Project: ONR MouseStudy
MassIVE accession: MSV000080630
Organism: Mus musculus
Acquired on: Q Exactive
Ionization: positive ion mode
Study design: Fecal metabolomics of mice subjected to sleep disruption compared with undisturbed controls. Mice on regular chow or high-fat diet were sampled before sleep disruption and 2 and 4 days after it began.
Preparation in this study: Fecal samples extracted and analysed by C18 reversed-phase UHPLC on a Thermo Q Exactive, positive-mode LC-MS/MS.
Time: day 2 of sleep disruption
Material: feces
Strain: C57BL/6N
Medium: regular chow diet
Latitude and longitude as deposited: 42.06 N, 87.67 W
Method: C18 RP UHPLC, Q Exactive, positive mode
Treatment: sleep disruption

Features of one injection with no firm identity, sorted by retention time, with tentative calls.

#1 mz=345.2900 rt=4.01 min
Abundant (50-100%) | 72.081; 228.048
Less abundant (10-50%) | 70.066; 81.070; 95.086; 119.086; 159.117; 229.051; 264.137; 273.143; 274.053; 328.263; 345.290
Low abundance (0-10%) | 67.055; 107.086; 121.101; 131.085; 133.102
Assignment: Best ion formula, uncertain: C22H37N2O+.

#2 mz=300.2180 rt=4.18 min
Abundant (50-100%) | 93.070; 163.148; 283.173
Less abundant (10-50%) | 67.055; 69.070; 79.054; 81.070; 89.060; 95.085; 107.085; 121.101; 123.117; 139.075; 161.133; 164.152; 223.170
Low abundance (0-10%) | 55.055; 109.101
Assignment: Likely formula C16H26O4 ([M+NH4]+, ion C16H30NO4+). A better scan would help confirm this. (p = 0.90).
Peak formulas, by exact mass: 55.055 C4H7+; 67.055 C5H7+; 69.070 C5H9+; 79.054 C6H7+; 81.070 C6H9+; 93.070 C7H9+; 95.085 C7H11+; 107.085 C8H11+ loss of C8H19NO4; 109.101 C8H13+ loss of C8H17NO4; 121.101 C9H13+ loss of C7H17NO4; 123.117 C9H15+ loss of C7H15NO4; 139.075 C8H11O2+ loss of C8H19NO2; 161.133 C12H17+ loss of C4H13NO4; 163.148 C12H19+ loss of C4H11NO4; 223.170 C14H23O2+ loss of C2H7NO2

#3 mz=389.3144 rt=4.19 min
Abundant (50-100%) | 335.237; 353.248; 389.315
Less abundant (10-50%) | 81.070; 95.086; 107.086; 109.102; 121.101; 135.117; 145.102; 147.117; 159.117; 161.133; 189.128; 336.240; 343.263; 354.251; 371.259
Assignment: Ion formula C22H42N2NaO2+; adduct and structure open. Another ion of the same compound would help confirm this. (p = 0.97).
Peak formulas, by exact mass: 81.070 C6H9+; 95.086 C7H11+; 107.086 C8H11+; 109.102 C8H13+; 121.101 C9H13+; 135.117 C10H15+; 145.102 C11H13+; 147.117 C11H15+; 159.117 C12H15+; 161.133 C12H17+; 189.128 C13H17O+; 343.263 C21H36NaO2+ loss of CH6N2; 389.315 C22H42N2NaO2+ (precursor)

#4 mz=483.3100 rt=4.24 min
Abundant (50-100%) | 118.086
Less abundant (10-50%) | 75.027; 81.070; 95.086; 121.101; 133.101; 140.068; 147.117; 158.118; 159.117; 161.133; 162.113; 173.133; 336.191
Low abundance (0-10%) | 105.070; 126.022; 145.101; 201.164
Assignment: Best ion formula, uncertain: C30H43O5+. Another ion of the same compound would help confirm this. Some main peaks are unassigned, so the spectrum may be mixed.

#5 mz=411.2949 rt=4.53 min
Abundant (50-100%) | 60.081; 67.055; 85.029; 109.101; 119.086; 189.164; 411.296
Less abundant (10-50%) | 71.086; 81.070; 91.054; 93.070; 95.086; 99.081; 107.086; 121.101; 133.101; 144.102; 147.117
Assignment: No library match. No formula scored well. By mass alone: 147.117 C11H15+, 133.101 C10H13+, 121.101 C9H13+, 119.086 C9H11+, 109.101 C8H13+, 107.086 C8H11+, 95.086 C7H11+, 93.070 C7H9+, 91.054 C7H7+, 85.029 C4H5O2+, 81.070 C6H9+, 71.086 C5H11+, 67.055 C5H7+, 60.081 C3H10N+. Possible markers: 91.054 (benzyl or tropylium), 85.029 (the acylcarnitine marker).

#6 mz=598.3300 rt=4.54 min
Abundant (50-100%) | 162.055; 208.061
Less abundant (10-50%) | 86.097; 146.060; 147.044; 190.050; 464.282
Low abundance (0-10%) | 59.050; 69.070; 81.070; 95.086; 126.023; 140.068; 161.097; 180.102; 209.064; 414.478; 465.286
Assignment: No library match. No formula scored well. By mass alone: 95.086 C7H11+, 86.097 C5H12N+, 81.070 C6H9+, 59.050 C3H7O+. Possible markers: 86.097 (leucine or isoleucine immonium).

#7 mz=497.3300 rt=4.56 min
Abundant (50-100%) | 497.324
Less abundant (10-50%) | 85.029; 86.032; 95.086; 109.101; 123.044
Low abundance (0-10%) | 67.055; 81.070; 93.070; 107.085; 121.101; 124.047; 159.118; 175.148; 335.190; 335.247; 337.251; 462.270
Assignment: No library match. No formula scored well. By mass alone: 159.118 C12H15+, 121.101 C9H13+, 109.101 C8H13+, 107.085 C8H11+, 95.086 C7H11+, 93.070 C7H9+, 85.029 C4H5O2+, 81.070 C6H9+, 67.055 C5H7+.

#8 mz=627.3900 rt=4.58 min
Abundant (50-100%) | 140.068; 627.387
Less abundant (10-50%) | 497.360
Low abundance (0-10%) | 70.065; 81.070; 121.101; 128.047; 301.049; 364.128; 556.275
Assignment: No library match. No formula scored well. By mass alone: 121.101 C9H13+, 81.070 C6H9+, 70.065 C4H8N+.

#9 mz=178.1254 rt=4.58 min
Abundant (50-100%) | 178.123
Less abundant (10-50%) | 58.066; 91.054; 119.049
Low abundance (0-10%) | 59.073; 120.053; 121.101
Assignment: Likely formula C11H15NO ([M+H]+, ion C11H16NO+). (p = 0.90).
Peak formulas, by exact mass: 58.066 C3H8N+ loss of C8H8O; 91.054 C7H7+ loss of C4H9NO; 119.049 C8H7O+ loss of C3H9N; 178.123 C11H16NO+ (precursor)

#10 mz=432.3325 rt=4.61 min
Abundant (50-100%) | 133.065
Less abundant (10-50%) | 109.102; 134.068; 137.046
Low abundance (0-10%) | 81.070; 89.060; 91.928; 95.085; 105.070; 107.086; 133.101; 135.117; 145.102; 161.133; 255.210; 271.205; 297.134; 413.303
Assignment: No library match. Candidate ion formulas, none certain: C23H46NO6+ (score 0.17, explains 65%). By mass alone: 145.102 C11H13+, 109.102 C8H13+, 107.086 C8H11+, 95.085 C7H11+, 89.060 C4H9O2+.

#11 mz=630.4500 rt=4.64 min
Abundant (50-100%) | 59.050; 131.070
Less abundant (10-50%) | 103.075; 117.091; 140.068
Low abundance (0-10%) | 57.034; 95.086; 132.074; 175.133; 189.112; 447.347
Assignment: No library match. Candidate ion formulas, none certain: C32H66NNaO7P+ (score 0.18, explains 91%). By mass alone: 59.050 C3H7O+.

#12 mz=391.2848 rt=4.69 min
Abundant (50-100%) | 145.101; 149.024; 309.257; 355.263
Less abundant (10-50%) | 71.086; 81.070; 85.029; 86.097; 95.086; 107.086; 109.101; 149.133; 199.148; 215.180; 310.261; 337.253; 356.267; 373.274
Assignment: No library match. No formula scored well. Losses from the precursor: H2O to 373.274, 2 H2O to 355.263, 3 H2O to 337.253. By mass alone: 149.133 C11H17+, 145.101 C11H13+, 109.101 C8H13+, 107.086 C8H11+, 95.086 C7H11+, 86.097 C5H12N+, 85.029 C4H5O2+, 81.070 C6H9+, 71.086 C5H11+. Possible markers: 86.097 (leucine or isoleucine immonium).

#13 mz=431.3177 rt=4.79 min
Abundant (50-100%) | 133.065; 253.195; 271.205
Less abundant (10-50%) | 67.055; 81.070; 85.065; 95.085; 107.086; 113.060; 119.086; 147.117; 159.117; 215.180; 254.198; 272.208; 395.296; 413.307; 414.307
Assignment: Likely formula C27H42O4 ([M+H]+, ion C27H43O4+). (p = 0.83).
Peak formulas, by exact mass: 67.055 C5H7+; 81.070 C6H9+; 85.065 C5H9O+; 95.085 C7H11+; 107.086 C8H11+; 113.060 C6H9O2+; 119.086 C9H11+; 133.065 C9H9O+; 147.117 C11H15+; 159.117 C12H15+; 215.180 C16H23+; 253.195 C19H25+ loss of C8H18O4; 271.205 C19H27O+ loss of C8H16O3; 395.296 C27H39O2+ loss of 2 H2O; 413.307 C27H41O3+ loss of H2O

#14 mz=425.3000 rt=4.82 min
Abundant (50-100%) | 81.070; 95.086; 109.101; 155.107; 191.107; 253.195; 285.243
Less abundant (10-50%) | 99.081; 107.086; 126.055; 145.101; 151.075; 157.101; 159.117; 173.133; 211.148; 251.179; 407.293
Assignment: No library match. Candidate ion formulas, none certain: C23H41N2O5+ (score 0.66, explains 90%). Top candidate: [M+H]+ of C23H40N2O5. Assuming C23H41N2O5+: fragment formulas: 407.293 C23H39N2O4+, 285.243 C17H33O3+, 211.148 C16H19+, 191.107 C12H15O2+, 173.133 C13H17+, 159.117 C12H15+, 157.101 C12H13+, 155.107 C9H15O2+, 151.075 C9H11O2+, 145.101 C11H13+, 126.055 C6H8NO2+, 109.101 C8H13+, 107.086 C8H11+, 99.081 C6H11O+, 95.086 C7H11+, 81.070 C6H9+.

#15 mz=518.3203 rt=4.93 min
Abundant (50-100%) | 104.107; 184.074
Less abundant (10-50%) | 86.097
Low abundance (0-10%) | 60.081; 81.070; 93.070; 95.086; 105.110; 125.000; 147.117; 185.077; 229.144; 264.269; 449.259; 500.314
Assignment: Likely formula C26H48NO7P ([M+H]+, ion C26H49NO7P+). Likely class: Glycerophospholipids. (p = 0.88).
Peak formulas, by exact mass: 60.081 C3H10N+; 86.097 C5H12N+; 104.107 C5H14NO+; 125.000 C2H6O4P+; 184.074 C5H15NO4P+; 229.144 C12H21O4+; 500.314 C26H47NO6P+ loss of H2O

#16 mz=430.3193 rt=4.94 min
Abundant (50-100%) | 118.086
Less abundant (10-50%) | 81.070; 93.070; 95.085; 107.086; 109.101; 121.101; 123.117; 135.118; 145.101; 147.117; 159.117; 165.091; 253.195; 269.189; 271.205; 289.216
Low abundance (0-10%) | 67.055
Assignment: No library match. No formula scored well. By mass alone: 159.117 C12H15+, 147.117 C11H15+, 145.101 C11H13+, 135.118 C10H15+, 123.117 C9H15+, 121.101 C9H13+, 118.086 C5H12NO2+, 109.101 C8H13+, 107.086 C8H11+, 95.085 C7H11+, 93.070 C7H9+, 81.070 C6H9+, 67.055 C5H7+.

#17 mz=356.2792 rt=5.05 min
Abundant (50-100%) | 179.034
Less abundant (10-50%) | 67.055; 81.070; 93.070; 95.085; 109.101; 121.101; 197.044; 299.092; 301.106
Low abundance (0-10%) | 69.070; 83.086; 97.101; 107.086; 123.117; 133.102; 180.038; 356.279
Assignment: Best ion formula, uncertain: C20H38NO4+.

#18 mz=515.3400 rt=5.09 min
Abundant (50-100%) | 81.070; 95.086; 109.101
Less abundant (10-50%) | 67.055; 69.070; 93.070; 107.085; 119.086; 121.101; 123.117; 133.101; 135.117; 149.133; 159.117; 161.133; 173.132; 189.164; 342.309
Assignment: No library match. Candidate ion formulas, none certain: C31H47O6+ (score 0.17, explains 96%). By mass alone: 161.133 C12H17+, 159.117 C12H15+, 149.133 C11H17+, 135.117 C10H15+, 133.101 C10H13+, 123.117 C9H15+, 121.101 C9H13+, 119.086 C9H11+, 109.101 C8H13+, 107.085 C8H11+, 95.086 C7H11+, 93.070 C7H9+, 81.070 C6H9+, 69.070 C5H9+, 67.055 C5H7+.

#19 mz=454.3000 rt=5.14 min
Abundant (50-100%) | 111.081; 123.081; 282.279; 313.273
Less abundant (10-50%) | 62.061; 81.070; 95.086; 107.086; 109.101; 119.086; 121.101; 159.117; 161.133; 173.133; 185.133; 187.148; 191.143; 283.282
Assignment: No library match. Candidate ion formulas, none certain: C21H44NO9+ (score 0.38, explains 96%). By mass alone: 173.133 C13H17+, 161.133 C12H17+, 159.117 C12H15+, 121.101 C9H13+, 119.086 C9H11+, 109.101 C8H13+, 107.086 C8H11+, 95.086 C7H11+, 81.070 C6H9+, 62.061 C2H8NO+.

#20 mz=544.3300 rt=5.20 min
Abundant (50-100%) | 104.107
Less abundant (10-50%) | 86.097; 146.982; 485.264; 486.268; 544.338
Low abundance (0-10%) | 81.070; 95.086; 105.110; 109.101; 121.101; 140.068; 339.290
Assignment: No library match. No formula scored well. By mass alone: 104.107 C5H14NO+, 86.097 C5H12N+. Possible markers: 104.107 (choline), 86.097 (leucine or isoleucine immonium).

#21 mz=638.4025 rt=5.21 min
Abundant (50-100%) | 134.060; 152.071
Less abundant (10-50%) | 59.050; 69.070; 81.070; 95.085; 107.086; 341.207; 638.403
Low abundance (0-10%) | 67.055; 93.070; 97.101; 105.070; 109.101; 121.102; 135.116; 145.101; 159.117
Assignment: Tentatively CNc1ccccc1C(=O)OC1CC2(C)C(O)CC3(C)C(C(=O)CC4C5(C)CCC(O)C(C)(CO)C5CCC43C)C2CC1(C)C=O or a related isomer (C38H55NO7, [M+H]+). Likely class: Prenol lipids. A better scan would help confirm this. (p = 0.51).
Structure candidates for C38H55NO7 [M+H]+, most likely first: 0.36 CNc1ccccc1C(=O)OC1CC2(C)C(O)CC3(C)C(C(=O)CC4C5(C)CCC(O)C(C)(CO)C5CCC43C)C2CC1(C)C=O; 0.15 CNc1ccccc1C(=O)OC1CC2(C)C(O)CC3(C)C4(C)CCC5C(C)(CO)C(O)CCC5(C)C4CC4OC43C2CC1(C)C=O; 0.49 none of these
Peak formulas, by exact mass: 59.050 C3H7O+; 67.055 C5H7+; 69.070 C5H9+; 81.070 C6H9+; 93.070 C7H9+; 95.085 C7H11+; 97.101 C7H13+; 105.070 C8H9+; 107.086 C8H11+; 109.101 C8H13+; 121.102 C9H13+; 134.060 C8H8NO+; 135.116 C10H15+; 145.101 C11H13+; 152.071 C8H10NO2+; 159.117 C12H15+; 638.403 C38H56NO7+ (precursor)

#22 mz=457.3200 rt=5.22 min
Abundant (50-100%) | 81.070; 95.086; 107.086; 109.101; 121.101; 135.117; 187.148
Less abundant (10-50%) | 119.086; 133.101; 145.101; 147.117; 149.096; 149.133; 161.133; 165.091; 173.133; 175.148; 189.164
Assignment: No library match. Candidate ion formulas, none certain: C24H46N2O4P+ (score 0.09, explains 100%). By mass alone: 173.133 C13H17+, 161.133 C12H17+, 149.133 C11H17+, 147.117 C11H15+, 145.101 C11H13+, 135.117 C10H15+, 133.101 C10H13+, 121.101 C9H13+, 119.086 C9H11+, 109.101 C8H13+, 107.086 C8H11+, 95.086 C7H11+, 81.070 C6H9+.

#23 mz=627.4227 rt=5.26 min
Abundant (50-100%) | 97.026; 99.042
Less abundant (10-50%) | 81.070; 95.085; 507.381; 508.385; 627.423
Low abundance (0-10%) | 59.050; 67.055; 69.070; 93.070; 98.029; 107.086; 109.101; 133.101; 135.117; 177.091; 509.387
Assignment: Best ion formula, uncertain: C36H60NaO7+. Another ion of the same compound would help confirm this. (p = 0.78).
Peak formulas, by exact mass: 59.050 C3H7O+; 67.055 C5H7+; 69.070 C5H9+; 81.070 C6H9+; 93.070 C7H9+; 95.085 C7H11+; 97.026 C3H6NaO2+; 99.042 C3H8NaO2+; 109.101 C8H13+; 177.091 C11H13O2+; 627.423 C36H60NaO7+ (precursor)

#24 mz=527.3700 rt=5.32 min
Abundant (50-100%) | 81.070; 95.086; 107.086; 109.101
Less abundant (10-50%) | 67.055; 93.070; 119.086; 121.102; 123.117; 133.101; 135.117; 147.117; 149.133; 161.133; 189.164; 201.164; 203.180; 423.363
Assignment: Ion formula C33H51O5+; adduct and structure open. A better scan would help confirm this. (p = 0.95).
Peak formulas, by exact mass: 67.055 C5H7+; 81.070 C6H9+; 93.070 C7H9+; 95.086 C7H11+; 107.086 C8H11+; 109.101 C8H13+; 119.086 C9H11+; 121.102 C9H13+; 123.117 C9H15+; 133.101 C10H13+; 135.117 C10H15+; 147.117 C11H15+; 149.133 C11H17+; 161.133 C12H17+; 189.164 C14H21+; 201.164 C15H21+; 203.180 C15H23+; 423.363 C30H47O+ loss of C3H4O4

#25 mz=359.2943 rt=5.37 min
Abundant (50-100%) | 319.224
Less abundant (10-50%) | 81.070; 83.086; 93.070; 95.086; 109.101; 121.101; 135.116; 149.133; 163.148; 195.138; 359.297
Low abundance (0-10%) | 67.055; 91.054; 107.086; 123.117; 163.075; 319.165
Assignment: Ion formula C24H39O2+; adduct and structure open. (p = 1.00).
Structure candidates, most likely first: 0.11 Lithocholic acid, CC(CCC(=O)O)C1CCC2C3CCC4CC(O)CCC4(C)C3CCC12C as [M+H-H2O]+; 0.10 CC(CCC(=O)O)C1CCC2C3CCC4CCCC(O)C4(C)C3CCC12C as [M+H-H2O]+; 0.07 CC(CCC(=O)O)C1CCC2C3CCC4(O)CCCCC4(C)C3CCC12C as [M+H-H2O]+; 0.07 CC(CCC(=O)O)C1CCC2C3CCC4CC(O)CCC4C3CCCC12C as [M+H-H2O]+; 0.07 5beta-Chol-2-en-24-oic Acid, CC(CCC(=O)O)C1CCC2C3CCC4CC=CCC4(C)C3CCC12C as [M+H]+; 0.58 none of these
Peak formulas, by exact mass: 67.055 C5H7+; 81.070 C6H9+; 83.086 C6H11+; 91.054 C7H7+; 93.070 C7H9+; 95.086 C7H11+; 107.086 C8H11+; 109.101 C8H13+; 121.101 C9H13+; 123.117 C9H15+; 135.116 C10H15+; 149.133 C11H17+; 163.075 C10H11O2+ loss of C14H28; 163.148 C12H19+ loss of C12H20O2; 195.138 C12H19O2+ loss of C12H20; 359.297 C24H39O2+ (precursor)
